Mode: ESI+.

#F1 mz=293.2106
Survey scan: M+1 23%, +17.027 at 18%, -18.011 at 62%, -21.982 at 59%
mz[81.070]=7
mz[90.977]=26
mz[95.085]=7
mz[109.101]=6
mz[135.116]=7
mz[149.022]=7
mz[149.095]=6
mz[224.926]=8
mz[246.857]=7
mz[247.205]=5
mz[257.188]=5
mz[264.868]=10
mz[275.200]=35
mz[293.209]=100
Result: Losses from the precursor: H2O to 275.200. Small ions: 109.101 C8H13+, 95.085 C7H11+, 81.070 C6H9+. RT 22.3 min. Energy setting: 25.

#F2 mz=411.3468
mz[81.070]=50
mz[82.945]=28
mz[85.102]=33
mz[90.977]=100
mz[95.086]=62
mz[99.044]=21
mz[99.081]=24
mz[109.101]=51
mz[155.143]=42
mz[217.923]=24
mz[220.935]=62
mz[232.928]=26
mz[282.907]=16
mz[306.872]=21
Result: Small ions: 155.143 C10H19O+, 109.101 C8H13+, 99.081 C6H11O+, 99.044 C5H7O2+, 95.086 C7H11+, 85.102 C6H13+, 81.070 C6H9+. The spectrum may be mixed. RT 22.6 min. Energy setting: 25.

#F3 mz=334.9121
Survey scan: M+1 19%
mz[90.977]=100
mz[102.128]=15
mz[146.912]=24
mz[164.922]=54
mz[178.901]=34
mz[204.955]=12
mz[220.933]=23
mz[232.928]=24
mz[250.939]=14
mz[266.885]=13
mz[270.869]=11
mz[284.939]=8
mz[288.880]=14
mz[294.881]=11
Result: Likely inorganic or metal-containing ion. RT 23.5 min. Energy setting: 25.

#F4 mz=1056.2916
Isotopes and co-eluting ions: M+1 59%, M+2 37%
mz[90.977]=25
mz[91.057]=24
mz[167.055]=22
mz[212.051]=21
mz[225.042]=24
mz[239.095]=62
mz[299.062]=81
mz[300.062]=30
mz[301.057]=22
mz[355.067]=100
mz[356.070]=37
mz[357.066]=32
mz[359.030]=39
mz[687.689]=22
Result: Likely siloxane background ion. RT 23.0 min. Energy setting: 25.

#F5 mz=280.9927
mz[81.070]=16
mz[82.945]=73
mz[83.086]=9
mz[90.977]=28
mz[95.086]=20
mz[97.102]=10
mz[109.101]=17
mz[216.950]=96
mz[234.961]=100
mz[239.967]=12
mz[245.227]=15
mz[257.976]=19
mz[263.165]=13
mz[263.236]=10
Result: Unassigned. The spectrum may be mixed. RT 22.4 min. Energy setting: 25.

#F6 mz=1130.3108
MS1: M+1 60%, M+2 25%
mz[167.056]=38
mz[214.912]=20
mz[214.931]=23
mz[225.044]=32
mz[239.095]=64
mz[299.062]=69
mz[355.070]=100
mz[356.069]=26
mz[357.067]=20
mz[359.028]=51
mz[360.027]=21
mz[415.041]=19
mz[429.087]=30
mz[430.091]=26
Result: Likely siloxane background ion. RT 23.8 min. Energy setting: 25.

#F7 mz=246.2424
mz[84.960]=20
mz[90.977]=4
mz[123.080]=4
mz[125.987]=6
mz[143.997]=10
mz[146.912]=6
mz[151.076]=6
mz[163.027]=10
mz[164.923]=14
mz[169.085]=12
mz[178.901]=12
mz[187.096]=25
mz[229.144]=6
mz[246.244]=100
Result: Not annotated. The spectrum may be mixed. RT 22.8 min. Energy setting: 25.

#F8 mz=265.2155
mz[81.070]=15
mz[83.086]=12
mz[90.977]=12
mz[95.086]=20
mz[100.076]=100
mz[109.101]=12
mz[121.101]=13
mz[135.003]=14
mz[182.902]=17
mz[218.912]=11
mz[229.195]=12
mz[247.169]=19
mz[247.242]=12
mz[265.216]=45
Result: Tentative composition C17H29O2+. The spectrum may be mixed. RT 23.0 min. Energy setting: 25.

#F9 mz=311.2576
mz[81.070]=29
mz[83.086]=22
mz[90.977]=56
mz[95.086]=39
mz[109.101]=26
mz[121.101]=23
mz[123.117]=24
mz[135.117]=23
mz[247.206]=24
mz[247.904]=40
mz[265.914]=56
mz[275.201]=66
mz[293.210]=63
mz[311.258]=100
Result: Ion formula C19H35O3+; adduct and structure open. Likely class: Glycerolipids. Possibly formed in the source. The spectrum may be mixed. RT 23.1 min. Energy setting: 25.
Peaks: 311.258: C19H35O3+ (precursor); 247.206: C17H27O+; 135.117: C10H15+; 123.117: C9H15+; 121.101: C9H13+; 109.101: C8H13+; 95.086: C7H11+; 83.086: C6H11+; 81.070: C6H9+

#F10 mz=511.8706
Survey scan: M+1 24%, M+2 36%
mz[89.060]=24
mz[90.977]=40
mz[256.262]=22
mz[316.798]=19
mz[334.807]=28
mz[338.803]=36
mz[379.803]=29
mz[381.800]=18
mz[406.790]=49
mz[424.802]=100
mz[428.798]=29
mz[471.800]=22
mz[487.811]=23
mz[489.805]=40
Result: Likely inorganic or metal-containing ion. RT 21.8 min. Energy setting: 25.

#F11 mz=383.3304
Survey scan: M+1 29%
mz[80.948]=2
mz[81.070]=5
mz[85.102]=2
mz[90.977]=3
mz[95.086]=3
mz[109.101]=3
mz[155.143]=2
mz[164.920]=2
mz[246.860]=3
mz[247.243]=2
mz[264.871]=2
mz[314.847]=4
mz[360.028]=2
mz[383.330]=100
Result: Tentative composition C27H43O+. This spectrum alone may not be enough to confirm it. RT 22.4 min. Energy setting: 25.

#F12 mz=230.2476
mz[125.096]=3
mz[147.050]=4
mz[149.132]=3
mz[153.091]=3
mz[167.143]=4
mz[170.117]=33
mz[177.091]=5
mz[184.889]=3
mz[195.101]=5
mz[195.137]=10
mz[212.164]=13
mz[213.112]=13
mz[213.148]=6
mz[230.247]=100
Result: Tentative composition C14H32NO+. This spectrum alone may not be enough to confirm it. The spectrum may be mixed. RT 23.2 min. Energy setting: 25.

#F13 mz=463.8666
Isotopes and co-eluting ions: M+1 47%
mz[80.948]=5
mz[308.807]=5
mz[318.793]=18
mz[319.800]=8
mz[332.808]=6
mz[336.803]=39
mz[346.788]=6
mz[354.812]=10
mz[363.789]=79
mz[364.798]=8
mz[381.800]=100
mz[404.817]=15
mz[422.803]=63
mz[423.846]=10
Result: Likely inorganic or metal-containing ion. RT 21.9 min. Energy setting: 25.

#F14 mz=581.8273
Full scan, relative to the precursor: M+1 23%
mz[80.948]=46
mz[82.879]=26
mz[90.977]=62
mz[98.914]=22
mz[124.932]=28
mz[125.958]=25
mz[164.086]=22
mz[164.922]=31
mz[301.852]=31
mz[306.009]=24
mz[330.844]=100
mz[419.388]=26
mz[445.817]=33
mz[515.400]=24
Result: Likely inorganic or metal-containing ion. RT 21.9 min. Energy setting: 25.

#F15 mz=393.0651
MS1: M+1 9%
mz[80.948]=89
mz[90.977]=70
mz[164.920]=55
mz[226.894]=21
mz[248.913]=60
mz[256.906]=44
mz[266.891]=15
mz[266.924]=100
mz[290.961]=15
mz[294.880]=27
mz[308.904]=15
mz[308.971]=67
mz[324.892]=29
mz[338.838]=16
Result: Likely inorganic or metal-containing ion. RT 21.9 min. Energy setting: 25.

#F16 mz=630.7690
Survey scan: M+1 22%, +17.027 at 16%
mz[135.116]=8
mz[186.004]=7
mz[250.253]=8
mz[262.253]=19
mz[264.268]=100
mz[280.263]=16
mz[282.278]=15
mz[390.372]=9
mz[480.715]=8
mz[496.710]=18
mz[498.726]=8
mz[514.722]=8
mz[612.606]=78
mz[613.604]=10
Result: No confident match or formula. RT 21.9 min. Energy setting: 25.

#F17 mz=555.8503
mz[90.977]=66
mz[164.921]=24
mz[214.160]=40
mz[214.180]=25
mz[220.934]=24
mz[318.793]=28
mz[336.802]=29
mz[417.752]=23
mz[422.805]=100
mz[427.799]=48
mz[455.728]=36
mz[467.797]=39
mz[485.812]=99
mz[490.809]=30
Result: Likely inorganic or metal-containing ion. The spectrum may be mixed. RT 21.8 min. Energy setting: 25.

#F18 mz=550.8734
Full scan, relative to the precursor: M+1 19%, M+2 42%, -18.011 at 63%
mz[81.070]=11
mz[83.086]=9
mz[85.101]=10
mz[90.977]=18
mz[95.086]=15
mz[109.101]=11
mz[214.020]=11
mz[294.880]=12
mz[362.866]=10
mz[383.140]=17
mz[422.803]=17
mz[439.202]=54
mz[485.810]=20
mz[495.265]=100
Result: Small ions: 109.101 C8H13+, 95.086 C7H11+, 85.101 C6H13+, 83.086 C6H11+, 81.070 C6H9+. RT 22.6 min. Energy setting: 25.

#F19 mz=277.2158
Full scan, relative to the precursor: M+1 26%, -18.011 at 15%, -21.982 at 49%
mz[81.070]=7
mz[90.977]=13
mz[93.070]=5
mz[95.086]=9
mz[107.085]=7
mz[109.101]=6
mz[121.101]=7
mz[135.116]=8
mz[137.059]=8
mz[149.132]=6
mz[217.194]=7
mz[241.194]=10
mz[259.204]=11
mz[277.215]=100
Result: Ion formula C18H29O2+; adduct and structure open. RT 23.8 min. Energy setting: 25.
Peaks: 277.215: C18H29O2+ (precursor); 149.132: C11H17+; 137.059: C8H9O2+; 121.101: C9H13+; 109.101: C8H13+; 107.085: C8H11+; 95.086: C7H11+; 93.070: C7H9+; 81.070: C6H9+

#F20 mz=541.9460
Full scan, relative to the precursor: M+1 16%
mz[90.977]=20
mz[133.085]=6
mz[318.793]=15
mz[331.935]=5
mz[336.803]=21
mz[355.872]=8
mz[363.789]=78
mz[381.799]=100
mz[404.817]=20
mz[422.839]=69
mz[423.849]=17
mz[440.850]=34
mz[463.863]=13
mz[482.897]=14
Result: Likely inorganic or metal-containing ion. RT 21.9 min. Energy setting: 25.

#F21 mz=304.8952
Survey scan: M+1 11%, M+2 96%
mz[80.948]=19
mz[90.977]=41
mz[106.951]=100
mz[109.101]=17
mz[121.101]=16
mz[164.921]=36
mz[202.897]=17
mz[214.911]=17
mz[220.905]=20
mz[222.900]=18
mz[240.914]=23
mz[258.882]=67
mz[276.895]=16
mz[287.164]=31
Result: Likely inorganic or metal-containing ion. RT 23.0 min. Energy setting: 25.

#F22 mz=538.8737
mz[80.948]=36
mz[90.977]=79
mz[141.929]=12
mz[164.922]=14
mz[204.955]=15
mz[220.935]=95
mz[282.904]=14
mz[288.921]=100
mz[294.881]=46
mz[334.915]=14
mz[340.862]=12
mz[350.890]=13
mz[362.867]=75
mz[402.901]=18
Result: Likely inorganic or metal-containing ion. RT 22.4 min. Energy setting: 25.

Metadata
Source: Homo sapiens
Instrument: ABI Sciex 6600 TripleTOF
Material: Cultured cells
Genotype: wild type
Strain: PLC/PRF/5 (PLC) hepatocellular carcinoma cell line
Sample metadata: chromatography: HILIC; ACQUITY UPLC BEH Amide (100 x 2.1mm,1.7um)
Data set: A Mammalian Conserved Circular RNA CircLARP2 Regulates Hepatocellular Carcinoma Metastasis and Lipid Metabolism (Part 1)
